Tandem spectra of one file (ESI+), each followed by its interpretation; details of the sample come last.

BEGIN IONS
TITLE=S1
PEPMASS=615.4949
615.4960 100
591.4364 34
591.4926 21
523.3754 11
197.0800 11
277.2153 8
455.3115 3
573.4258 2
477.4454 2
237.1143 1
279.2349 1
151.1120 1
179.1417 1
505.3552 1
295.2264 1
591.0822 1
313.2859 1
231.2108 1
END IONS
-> Ion formula probably C37H68NaO5+. A better scan would help confirm this. tR 568 s.

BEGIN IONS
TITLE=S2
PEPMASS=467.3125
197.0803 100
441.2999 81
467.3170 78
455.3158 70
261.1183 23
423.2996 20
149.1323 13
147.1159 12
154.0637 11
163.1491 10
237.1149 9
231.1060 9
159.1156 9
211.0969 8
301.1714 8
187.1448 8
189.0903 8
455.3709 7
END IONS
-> Fragments with one fitting formula: 163.1491 C12H19+, 149.1323 C11H17+. No formula scored well. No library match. tR 597 s.

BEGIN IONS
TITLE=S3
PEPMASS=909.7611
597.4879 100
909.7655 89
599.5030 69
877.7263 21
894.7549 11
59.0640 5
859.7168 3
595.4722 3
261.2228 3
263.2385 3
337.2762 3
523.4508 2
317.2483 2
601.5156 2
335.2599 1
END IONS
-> Ion formula probably C57H101N2O6+. This ion alone may not settle the call. Confidence 0.64. tR 589 s.
Peak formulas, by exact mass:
- m/z 909.7655 C57H101N2O6+ (precursor)
- m/z 597.4879 C39H65O4+

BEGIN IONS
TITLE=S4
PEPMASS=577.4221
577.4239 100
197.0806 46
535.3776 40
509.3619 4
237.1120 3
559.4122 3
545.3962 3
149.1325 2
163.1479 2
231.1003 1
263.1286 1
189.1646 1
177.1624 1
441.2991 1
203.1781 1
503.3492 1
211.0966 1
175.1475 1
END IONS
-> Precursor loses C3H6 to 535.3776. Formula candidates: C36H58NaO4+ 0.13. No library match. tR 565 s.

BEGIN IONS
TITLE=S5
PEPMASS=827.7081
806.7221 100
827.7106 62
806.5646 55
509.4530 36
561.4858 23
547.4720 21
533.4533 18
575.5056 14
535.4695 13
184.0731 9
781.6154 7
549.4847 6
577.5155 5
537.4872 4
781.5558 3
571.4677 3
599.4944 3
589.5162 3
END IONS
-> Ion formula probably C53H95O6+. A better scan would help confirm this. tR 598 s.

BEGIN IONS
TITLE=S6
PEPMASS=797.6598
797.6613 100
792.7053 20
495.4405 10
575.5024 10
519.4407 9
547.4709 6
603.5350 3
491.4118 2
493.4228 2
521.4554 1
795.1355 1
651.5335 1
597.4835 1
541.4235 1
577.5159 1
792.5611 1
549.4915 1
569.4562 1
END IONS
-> Ion formula probably C51H89O6+. A better scan would help confirm this. Confidence 0.77. tR 590 s.
Peak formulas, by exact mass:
- m/z 797.6613 C51H89O6+ (precursor)
- m/z 603.5350 C39H71O4+ (loss of C12H18O2)
- m/z 575.5024 C37H67O4+
- m/z 547.4709 C35H63O4+
- m/z 521.4554 C33H61O4+
- m/z 519.4407 C33H59O4+
- m/z 495.4405 C31H59O4+
- m/z 493.4228 C31H57O4+
- m/z 491.4118 C31H55O4+

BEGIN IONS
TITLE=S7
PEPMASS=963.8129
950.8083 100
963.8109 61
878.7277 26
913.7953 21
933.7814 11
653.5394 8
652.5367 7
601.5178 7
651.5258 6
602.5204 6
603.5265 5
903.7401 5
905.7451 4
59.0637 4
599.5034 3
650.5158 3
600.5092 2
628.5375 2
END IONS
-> Ion formula probably C61H107N2O6+. This ion alone may not settle the call. Confidence 0.55. tR 612 s.
Peak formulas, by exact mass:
- m/z 963.8109 C61H107N2O6+ (precursor)
- m/z 950.8083 C60H106N2O6+•
- m/z 933.7814 C60H103NO6+•
- m/z 913.7953 C57H105N2O6+ (loss of C4H2)
- m/z 903.7401 C59H99O6+ (loss of C2H8N2)
- m/z 603.5265 C41H67N2O+

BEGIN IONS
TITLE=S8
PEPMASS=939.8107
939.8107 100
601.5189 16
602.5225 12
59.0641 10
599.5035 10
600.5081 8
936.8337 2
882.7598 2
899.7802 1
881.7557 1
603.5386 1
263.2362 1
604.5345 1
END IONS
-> Ion formula probably C59H107N2O6+. This ion alone may not settle the call. Confidence 0.81. tR 613 s.
Peak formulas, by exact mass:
- m/z 939.8107 C59H107N2O6+ (precursor)
- m/z 899.7802 C56H103N2O6+ (loss of C3H4)
- m/z 881.7557 C57H101O6+ (loss of C2H6N2)
- m/z 601.5189 C39H69O4+
- m/z 599.5035 C39H67O4+
- m/z 263.2362 C18H31O+

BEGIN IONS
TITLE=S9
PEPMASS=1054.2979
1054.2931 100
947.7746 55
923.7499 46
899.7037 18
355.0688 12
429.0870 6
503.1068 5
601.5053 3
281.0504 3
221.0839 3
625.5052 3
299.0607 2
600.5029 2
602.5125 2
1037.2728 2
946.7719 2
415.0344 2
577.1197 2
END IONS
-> Reads as siloxane background ion. A better scan would help confirm this. Confidence 0.93. tR 593 s.

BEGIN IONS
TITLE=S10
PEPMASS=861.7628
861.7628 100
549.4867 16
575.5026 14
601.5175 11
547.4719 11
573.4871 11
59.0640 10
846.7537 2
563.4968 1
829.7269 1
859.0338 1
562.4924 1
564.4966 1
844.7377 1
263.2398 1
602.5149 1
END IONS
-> Ion formula probably C53H101N2O6+. This ion alone may not settle the call. Confidence 0.89. tR 605 s.
Peak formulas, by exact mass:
- m/z 861.7628 C53H101N2O6+ (precursor)
- m/z 564.4966 C35H66NO4+
- m/z 563.4968 C31H67N2O6+
- m/z 547.4719 C35H63O4+

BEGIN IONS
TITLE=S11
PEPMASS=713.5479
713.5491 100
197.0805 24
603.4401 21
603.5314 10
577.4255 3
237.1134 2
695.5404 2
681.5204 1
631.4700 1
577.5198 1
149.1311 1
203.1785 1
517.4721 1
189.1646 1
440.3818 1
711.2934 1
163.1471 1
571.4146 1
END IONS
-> Ion formula probably C48H73O4+. A better scan would help confirm this. Confidence 0.73. tR 565 s.
Peak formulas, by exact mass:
- m/z 713.5491 C48H73O4+ (precursor)
- m/z 695.5404 C48H71O3+ (loss of H2O)
- m/z 631.4700 C42H63O4+ (loss of C6H10)
- m/z 603.4401 C40H59O4+ (loss of C8H14)
- m/z 577.4255 C38H57O4+ (loss of C10H16)
- m/z 237.1134 C13H17O4+
- m/z 197.0805 C10H13O4+

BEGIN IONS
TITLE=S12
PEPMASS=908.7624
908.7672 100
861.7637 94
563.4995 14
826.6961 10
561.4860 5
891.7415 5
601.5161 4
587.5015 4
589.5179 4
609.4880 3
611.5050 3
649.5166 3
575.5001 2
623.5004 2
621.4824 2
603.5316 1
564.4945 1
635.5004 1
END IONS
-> Ion formula probably C58H102NO6+. tR 606 s.

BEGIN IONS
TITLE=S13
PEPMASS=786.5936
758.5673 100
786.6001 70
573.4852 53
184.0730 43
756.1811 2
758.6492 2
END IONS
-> Ion formula probably C44H85NO8P+. A better scan would help confirm this. Confidence 0.66. tR 600 s.
Peak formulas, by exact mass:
- m/z 786.6001 C44H85NO8P+ (precursor)
- m/z 758.5673 C42H81NO8P+ (loss of C2H4)
- m/z 573.4852 C37H65O4+

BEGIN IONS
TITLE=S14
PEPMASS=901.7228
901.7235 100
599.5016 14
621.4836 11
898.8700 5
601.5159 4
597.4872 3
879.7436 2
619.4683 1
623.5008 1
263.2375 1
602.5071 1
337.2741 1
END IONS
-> Ion formula probably C57H98NaO6+. tR 601 s.
Peak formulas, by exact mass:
- m/z 901.7235 C57H98NaO6+ (precursor)
- m/z 621.4836 C39H66NaO4+
- m/z 619.4683 C39H64NaO4+
- m/z 337.2741 C21H37O3+
- m/z 263.2375 C18H31O+

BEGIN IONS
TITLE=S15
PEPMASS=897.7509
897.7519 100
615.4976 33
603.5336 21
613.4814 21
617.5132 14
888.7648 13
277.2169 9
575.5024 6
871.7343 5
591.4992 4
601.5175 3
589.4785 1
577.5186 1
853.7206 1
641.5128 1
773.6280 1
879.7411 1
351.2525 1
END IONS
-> Ion formula probably C57H101O7+. This ion alone may not settle the call. Confidence 0.66. tR 569 s.
Peak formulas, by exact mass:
- m/z 897.7519 C57H101O7+ (precursor)
- m/z 871.7343 C55H99O7+ (loss of C2H2)
- m/z 617.5132 C39H69O5+
- m/z 615.4976 C39H67O5+
- m/z 613.4814 C39H65O5+
- m/z 603.5336 C39H71O4+
- m/z 601.5175 C39H69O4+
- m/z 591.4992 C37H67O5+
- m/z 575.5024 C37H67O4+
- m/z 277.2169 C18H29O2+

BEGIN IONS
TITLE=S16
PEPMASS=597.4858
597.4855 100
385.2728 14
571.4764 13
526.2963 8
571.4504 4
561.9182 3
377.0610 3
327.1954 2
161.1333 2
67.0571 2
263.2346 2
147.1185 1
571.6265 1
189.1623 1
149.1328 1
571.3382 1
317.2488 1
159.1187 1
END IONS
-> Ion formula probably C39H65O4+. tR 587 s.

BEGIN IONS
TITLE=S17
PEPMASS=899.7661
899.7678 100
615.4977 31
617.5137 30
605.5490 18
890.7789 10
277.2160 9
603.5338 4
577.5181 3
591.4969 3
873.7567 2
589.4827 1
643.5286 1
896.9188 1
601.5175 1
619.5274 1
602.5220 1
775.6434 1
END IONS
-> Ion formula probably C57H103O7+. tR 583 s.
Peak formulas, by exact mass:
- m/z 899.7678 C57H103O7+ (precursor)
- m/z 873.7567 C55H101O7+ (loss of C2H2)
- m/z 643.5286 C41H71O5+
- m/z 617.5137 C39H69O5+
- m/z 615.4977 C39H67O5+
- m/z 605.5490 C39H73O4+
- m/z 603.5338 C39H71O4+
- m/z 591.4969 C37H67O5+
- m/z 589.4827 C37H65O5+
- m/z 577.5181 C37H69O4+
- m/z 277.2160 C18H29O2+

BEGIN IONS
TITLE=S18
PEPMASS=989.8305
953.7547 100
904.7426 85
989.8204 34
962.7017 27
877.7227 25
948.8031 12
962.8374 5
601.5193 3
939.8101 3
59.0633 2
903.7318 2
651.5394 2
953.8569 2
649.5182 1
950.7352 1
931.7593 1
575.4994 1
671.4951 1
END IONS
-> Ion formula probably C63H109N2O6+. This ion alone may not settle the call. tR 614 s.

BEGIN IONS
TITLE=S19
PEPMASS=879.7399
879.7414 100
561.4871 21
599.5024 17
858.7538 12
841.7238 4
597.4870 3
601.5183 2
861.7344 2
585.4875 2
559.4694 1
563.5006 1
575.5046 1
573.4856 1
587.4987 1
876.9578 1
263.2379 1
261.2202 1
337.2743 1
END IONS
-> Ion formula probably C57H99O6+. tR 603 s.
Peak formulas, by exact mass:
- m/z 879.7414 C57H99O6+ (precursor)
- m/z 861.7344 C57H97O5+ (loss of H2O)
- m/z 841.7238 C54H97O6+ (loss of C3H2)
- m/z 601.5183 C39H69O4+
- m/z 599.5024 C39H67O4+
- m/z 597.4870 C39H65O4+
- m/z 585.4875 C38H65O4+
- m/z 575.5046 C37H67O4+
- m/z 573.4856 C37H65O4+
- m/z 563.5006 C36H67O4+
- m/z 561.4871 C36H65O4+
- m/z 559.4694 C36H63O4+

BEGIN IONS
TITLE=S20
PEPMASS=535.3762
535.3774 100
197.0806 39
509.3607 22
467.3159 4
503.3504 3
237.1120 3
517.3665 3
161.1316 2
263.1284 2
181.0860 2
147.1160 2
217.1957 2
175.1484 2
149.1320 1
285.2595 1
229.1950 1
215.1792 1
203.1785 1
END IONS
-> Precursor loses C5H8 to 467.3159. Formula candidates: C35H51O4+ 0.89. Assuming C35H51O4+: fragment formulas: 517.3665 C35H49O3+, 509.3607 C33H49O4+, 503.3504 C34H47O3+, 467.3159 C30H43O4+, 263.1284 C15H19O4+, 237.1120 C13H17O4+, 217.1957 C16H25+, 197.0806 C10H13O4+, 181.0860 C10H13O3+, 161.1316 C12H17+, 147.1160 C11H15+. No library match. tR 565 s.

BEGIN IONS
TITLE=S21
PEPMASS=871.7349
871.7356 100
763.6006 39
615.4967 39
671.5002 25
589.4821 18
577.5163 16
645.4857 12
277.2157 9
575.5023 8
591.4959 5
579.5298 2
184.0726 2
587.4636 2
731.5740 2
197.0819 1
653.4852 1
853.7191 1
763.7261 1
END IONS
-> Ion formula probably C55H99O7+. Confidence 0.58. tR 569 s.
Peak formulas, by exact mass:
- m/z 871.7356 C55H99O7+ (precursor)
- m/z 615.4967 C39H67O5+
- m/z 591.4959 C37H67O5+
- m/z 589.4821 C37H65O5+
- m/z 577.5163 C37H69O4+
- m/z 575.5023 C37H67O4+
- m/z 277.2157 C18H29O2+

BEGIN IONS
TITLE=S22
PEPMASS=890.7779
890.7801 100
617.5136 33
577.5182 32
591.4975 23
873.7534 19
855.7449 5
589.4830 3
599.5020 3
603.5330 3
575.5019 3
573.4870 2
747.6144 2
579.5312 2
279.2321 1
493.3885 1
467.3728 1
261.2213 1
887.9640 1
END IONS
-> Ion formula probably C55H104NO7+. tR 583 s.
Peak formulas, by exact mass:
- m/z 890.7801 C55H104NO7+ (precursor)
- m/z 873.7534 C55H101O7+ (loss of NH3)
- m/z 855.7449 C55H99O6+ (loss of H2O + NH3)
- m/z 747.6144 C46H83O7+ (loss of C9H21N)
- m/z 617.5136 C39H69O5+
- m/z 603.5330 C39H71O4+
- m/z 591.4975 C37H67O5+
- m/z 589.4830 C37H65O5+
- m/z 577.5182 C37H69O4+
- m/z 575.5019 C37H67O4+
- m/z 573.4870 C37H65O4+
- m/z 493.3885 C30H53O5+
- m/z 279.2321 C18H31O2+

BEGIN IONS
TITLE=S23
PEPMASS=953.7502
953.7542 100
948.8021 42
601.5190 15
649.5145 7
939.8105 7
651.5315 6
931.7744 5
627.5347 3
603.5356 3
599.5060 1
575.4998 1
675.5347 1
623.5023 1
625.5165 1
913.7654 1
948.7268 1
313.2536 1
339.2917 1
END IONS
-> Ion formula probably C61H102NaO6+. tR 614 s.

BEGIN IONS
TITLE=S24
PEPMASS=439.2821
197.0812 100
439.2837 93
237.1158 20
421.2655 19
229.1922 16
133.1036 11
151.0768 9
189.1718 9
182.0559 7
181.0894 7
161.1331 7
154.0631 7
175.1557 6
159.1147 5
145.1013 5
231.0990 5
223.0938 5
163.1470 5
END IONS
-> Ion formula probably C28H39O4+. A better scan would help confirm this. Confidence 0.77. tR 567 s.
Peak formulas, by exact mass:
- m/z 439.2837 C28H39O4+ (precursor)
- m/z 197.0812 C10H13O4+
- m/z 161.1331 C12H17+
- m/z 145.1013 C11H13+

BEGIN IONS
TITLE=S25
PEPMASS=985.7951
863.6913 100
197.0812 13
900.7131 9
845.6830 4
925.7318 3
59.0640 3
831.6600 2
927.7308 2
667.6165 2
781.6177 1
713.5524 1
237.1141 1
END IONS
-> Ion formula probably C63H105N2O6+. This ion alone may not settle the call. Confidence 0.58. tR 597 s.
Peak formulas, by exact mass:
- m/z 863.6913 C54H91N2O6+ (loss of C9H14)
- m/z 197.0812 C10H13O4+

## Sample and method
Source: Rattus norvegicus
Preparation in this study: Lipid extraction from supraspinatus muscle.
Health: rotator cuff tear
Setting: left shoulder
Time: 0 days after surgery
Material: supraspinatus muscle
Study: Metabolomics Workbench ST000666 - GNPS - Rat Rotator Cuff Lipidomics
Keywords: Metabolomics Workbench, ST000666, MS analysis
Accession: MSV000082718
